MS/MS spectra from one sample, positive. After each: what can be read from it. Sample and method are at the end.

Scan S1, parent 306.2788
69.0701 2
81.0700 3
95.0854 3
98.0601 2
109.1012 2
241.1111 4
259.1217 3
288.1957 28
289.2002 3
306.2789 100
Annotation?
Fragments: 95.0854 C7H11+, 81.0700 C6H9+, 69.0701 C5H9+. Ion formula probably C20H36NO+. Observed at 7.0 min.

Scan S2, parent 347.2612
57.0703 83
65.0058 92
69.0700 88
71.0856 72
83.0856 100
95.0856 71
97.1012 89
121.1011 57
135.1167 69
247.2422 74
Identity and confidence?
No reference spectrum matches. Formula candidates: C19H39O3S+ (100% of fragment height). The first would be C19H38O3S as [M+H]+. Assuming C19H39O3S+: fragment formulas: 97.1012 C7H13+, 83.0856 C6H11+, 65.0058 CH5OS+. Observed at 7.0 min.

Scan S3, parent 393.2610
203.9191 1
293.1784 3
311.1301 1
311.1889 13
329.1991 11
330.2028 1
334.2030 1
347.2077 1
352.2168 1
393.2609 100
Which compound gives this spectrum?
Ion formula C21H38NaO5+; adduct and structure open. This ion alone may not settle the call. Observed at 7.1 min.

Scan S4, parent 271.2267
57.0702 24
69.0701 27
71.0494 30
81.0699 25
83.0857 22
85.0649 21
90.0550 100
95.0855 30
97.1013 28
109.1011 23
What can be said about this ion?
Assigned ions: 97.1013 C7H13+, 95.0855 C7H11+, 71.0494 C4H7O+, 69.0701 C5H9+. Ion formula probably C16H31O3+. (p = 0.82). Observed at 7.1 min.

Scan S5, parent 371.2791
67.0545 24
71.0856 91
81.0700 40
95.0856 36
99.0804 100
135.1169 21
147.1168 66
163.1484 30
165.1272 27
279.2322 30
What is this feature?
Main product ions: 163.1484 C12H19+, 147.1168 C11H15+, 99.0804 C6H11O+, 95.0856 C7H11+, 81.0700 C6H9+, 71.0856 C5H11+. A weak lead: MG 18:2;O, C21H38O5, [M+H]+. (p = 0.69). Observed at 7.1 min.

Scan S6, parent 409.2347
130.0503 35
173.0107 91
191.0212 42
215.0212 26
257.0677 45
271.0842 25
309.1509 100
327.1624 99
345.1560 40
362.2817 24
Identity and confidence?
Ion formula probably C21H38KO5+. This ion alone may not settle the call. Some main peaks are unassigned, so the spectrum may be mixed. Observed at 7.1 min.

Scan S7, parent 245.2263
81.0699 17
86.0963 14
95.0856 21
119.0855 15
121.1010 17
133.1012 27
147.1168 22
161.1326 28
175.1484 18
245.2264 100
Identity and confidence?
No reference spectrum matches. No confident formula. Low-mass fragments fit 161.1326 C12H17+, 147.1168 C11H15+, 133.1012 C10H13+, 121.1010 C9H13+, 119.0855 C9H11+, 95.0856 C7H11+, 81.0699 C6H9+. Observed at 7.2 min.

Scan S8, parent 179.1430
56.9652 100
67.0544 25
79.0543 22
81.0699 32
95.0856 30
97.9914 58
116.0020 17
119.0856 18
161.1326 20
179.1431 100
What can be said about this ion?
Peaks explained: 95.0856 C7H11+, 81.0699 C6H9+, 79.0543 C6H7+, 67.0544 C5H7+. Ion formula C12H19O+; adduct and structure open. (p = 0.99). Observed at 7.2 min.
Structure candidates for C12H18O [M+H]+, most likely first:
- 2-cyclohexylidenecyclohexan-1-one, O=C1CCCCC1=C1CCCCC1, p=39%
- dodeca-2,4,6-trienal, CCCCCC=CC=CC=CC=O, p=5%
- not listed, p=56%

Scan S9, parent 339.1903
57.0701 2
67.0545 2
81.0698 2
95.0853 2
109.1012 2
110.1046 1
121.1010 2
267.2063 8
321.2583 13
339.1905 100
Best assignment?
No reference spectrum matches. No confident formula. Low-mass fragments fit 121.1010 C9H13+, 109.1012 C8H13+, 95.0853 C7H11+, 81.0698 C6H9+, 67.0545 C5H7+, 57.0701 C4H9+. Observed at 7.2 min.

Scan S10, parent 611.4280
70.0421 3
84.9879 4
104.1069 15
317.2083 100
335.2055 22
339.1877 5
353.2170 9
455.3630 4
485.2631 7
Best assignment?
A weak lead: FA 18:3;O, C18H30O3, [2M+Na]+. This ion alone may not settle the call. (p = 0.51). Observed at 7.2 min.

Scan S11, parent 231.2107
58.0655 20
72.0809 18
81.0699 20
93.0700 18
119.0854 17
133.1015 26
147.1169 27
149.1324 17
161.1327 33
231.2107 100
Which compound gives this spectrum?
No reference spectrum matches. No confident formula. Low-mass fragments fit 161.1327 C12H17+, 149.1324 C11H17+, 147.1169 C11H15+, 133.1015 C10H13+, 119.0854 C9H11+, 93.0700 C7H9+, 81.0699 C6H9+. Observed at 7.3 min.

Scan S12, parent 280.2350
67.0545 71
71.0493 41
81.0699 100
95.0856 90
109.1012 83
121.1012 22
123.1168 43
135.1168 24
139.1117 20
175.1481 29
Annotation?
Ion formula C18H31O2+; adduct and structure open. Likely class: Fatty Acyls. The selected precursor is its M+1 isotope peak. (p = 0.98). Observed at 7.4 min.

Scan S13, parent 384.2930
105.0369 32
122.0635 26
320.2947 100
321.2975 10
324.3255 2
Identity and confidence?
Fragment formulas: 320.2947 C21H38NO+, 105.0369 C4H9OS+. Ion formula probably C22H42NO2S+. (p = 0.58). Observed at 7.5 min.

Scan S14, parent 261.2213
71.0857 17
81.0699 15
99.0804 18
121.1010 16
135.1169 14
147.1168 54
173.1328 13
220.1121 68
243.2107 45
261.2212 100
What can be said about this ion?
Assigned ions: 243.2107 C18H27+, 147.1168 C11H15+, 99.0804 C6H11O+, 71.0857 C5H11+. Ion formula C18H29O+; adduct and structure open. Likely class: Fatty Acyls. (p = 1.00). Observed at 7.6 min.

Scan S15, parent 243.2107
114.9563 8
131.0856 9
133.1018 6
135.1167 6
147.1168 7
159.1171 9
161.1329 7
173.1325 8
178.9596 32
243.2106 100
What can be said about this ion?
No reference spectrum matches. No confident formula. Low-mass fragments fit 173.1325 C13H17+, 161.1329 C12H17+, 159.1171 C12H15+, 147.1168 C11H15+, 135.1167 C10H15+, 131.0856 C10H11+. Observed at 7.6 min.

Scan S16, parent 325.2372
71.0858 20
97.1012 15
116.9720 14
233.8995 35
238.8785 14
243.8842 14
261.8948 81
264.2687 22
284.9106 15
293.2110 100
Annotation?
Peaks explained: 293.2110 C18H29O3+, 97.1012 C7H13+, 71.0858 C5H11+. Likely formula C19H32O4 ([M+H]+, ion C19H33O4+). Some main peaks are unassigned, so the spectrum may be mixed. Observed at 7.7 min.

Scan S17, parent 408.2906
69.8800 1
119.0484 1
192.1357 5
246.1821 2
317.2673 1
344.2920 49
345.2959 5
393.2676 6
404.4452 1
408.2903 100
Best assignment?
Likely formula C22H43NO2S ([M+Na]+, ion C22H43NNaO2S+). This ion alone may not settle the call. (p = 0.76). Observed at 8.1 min.

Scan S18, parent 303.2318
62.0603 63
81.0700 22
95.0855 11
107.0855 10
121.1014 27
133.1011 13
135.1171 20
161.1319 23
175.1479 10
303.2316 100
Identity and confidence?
Assigned ions: 161.1319 C12H17+, 121.1014 C9H13+, 81.0700 C6H9+. Ion formula C20H31O2+; adduct and structure open. (p = 1.00). Observed at 8.1 min.

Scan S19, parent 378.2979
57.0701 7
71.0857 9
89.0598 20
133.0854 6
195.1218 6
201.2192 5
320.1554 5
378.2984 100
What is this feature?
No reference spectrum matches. No confident formula. Low-mass fragments fit 89.0598 C4H9O2+, 71.0857 C5H11+, 57.0701 C4H9+. Observed at 8.2 min.

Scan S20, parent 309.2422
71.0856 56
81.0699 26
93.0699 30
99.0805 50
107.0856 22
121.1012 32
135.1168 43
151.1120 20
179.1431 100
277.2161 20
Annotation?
Fragments: 179.1431 C12H19O+, 71.0856 C5H11+. A weak lead: FA 18:3;O methyl ester, C19H32O3, [M+H]+. (p = 0.65). Observed at 8.2 min.

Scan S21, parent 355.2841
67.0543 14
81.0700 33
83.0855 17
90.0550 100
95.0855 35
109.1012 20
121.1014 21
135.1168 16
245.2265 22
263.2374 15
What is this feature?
Fragment formulas: 245.2265 C18H29+, 95.0855 C7H11+, 81.0700 C6H9+. Ion formula C21H39O4+; adduct and structure open. (p = 1.00). Observed at 8.2 min.

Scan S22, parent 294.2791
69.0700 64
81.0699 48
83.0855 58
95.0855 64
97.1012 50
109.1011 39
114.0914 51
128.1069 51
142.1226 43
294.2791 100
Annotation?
Fragments: 114.0914 C6H12NO+, 95.0855 C7H11+, 83.0855 C6H11+, 69.0700 C5H9+. A weak lead: FA 18:2 amide of methylamine, C19H35NO, [M+H]+. (p = 0.69). Observed at 8.2 min.

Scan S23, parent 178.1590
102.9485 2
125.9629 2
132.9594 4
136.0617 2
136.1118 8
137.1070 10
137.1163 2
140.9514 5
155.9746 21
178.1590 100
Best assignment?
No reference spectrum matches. No confident formula. Neutral losses: C3H6 to 136.1118. Low-mass fragments fit 136.1118 C9H14N+. Observed at 8.4 min.

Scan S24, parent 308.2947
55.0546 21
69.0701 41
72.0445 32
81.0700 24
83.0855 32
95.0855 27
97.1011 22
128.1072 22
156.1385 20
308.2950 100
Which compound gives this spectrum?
Fragments: 83.0855 C6H11+, 69.0701 C5H9+. A weak lead: FA 18:2 amide of dimethylamine, C20H37NO, [M+H]+. (p = 0.59). Observed at 8.5 min.

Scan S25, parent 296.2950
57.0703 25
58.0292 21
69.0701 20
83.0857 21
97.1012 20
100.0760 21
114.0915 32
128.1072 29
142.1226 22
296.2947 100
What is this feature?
Fragments: 128.1072 C7H14NO+, 114.0915 C6H12NO+. A weak lead: FA 19:1 amide, C19H37NO, [M+H]+. (p = 0.51). Observed at 8.7 min.

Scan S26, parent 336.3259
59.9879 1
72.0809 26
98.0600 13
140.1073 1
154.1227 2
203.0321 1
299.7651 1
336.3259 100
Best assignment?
Likely formula C22H41NO ([M+H]+, ion C22H42NO+). Likely class: Pyrrolidines. (p = 0.94). Observed at 9.7 min.

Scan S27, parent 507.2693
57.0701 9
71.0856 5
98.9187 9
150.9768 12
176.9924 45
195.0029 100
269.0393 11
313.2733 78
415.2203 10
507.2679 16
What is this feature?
Assigned ions: 313.2733 C19H37O3+, 195.0029 C3H9NaO6P+, 176.9924 C3H7NaO5P+, 150.9768 CH5NaO5P+. Likely the lipid LPG 16:0 (C22H45O9P, [M+Na]+). (p = 0.90). Observed at 11.9 min.

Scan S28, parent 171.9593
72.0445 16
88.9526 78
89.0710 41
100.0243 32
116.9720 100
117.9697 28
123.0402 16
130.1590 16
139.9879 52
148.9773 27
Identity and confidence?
Reads as inorganic or metal-containing ion. (p = 0.80). Observed at 12.0 min.

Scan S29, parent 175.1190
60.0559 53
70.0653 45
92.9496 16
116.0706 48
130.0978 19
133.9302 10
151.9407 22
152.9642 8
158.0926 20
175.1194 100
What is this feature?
Peaks explained: 158.0926 C6H12N3O2+, 130.0978 C5H12N3O+, 116.0706 C5H10NO2+, 70.0653 C4H8N+. Tentatively Arginine, NC(N)=NCCCC(N)C(=O)O (C6H14N4O2, [M+H]+). Likely class: Carboxylic acids and derivatives. (p = 0.66). Observed at 12.1 min.
Structure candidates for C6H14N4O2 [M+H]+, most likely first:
- Arginine, NC(N)=NCCCC(N)C(=O)O, p=66%
- not listed, p=34%

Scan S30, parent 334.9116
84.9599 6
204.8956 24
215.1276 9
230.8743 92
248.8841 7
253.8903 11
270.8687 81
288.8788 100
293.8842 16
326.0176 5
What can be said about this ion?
Reads as inorganic or metal-containing ion. (p = 0.80). Observed at 12.2 min.

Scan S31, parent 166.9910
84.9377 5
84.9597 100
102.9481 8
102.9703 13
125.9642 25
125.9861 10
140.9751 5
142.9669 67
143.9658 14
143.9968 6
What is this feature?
Reads as inorganic or metal-containing ion. (p = 0.80). Observed at 12.3 min.

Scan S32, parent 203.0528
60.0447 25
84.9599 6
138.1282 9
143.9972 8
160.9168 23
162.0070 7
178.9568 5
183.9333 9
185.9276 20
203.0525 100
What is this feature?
Reads as inorganic or metal-containing ion. A better scan would help confirm this. (p = 0.78). Observed at 14.2 min.

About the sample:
Source given for the study: Mammalia
Acquired on: Q Exactive
Method: LC-MS/MS, Q Exactive, DDA
Material: in vitro digested food
Extract: 50% methanol
Dataset: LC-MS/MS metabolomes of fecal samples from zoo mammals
Tags: Feces
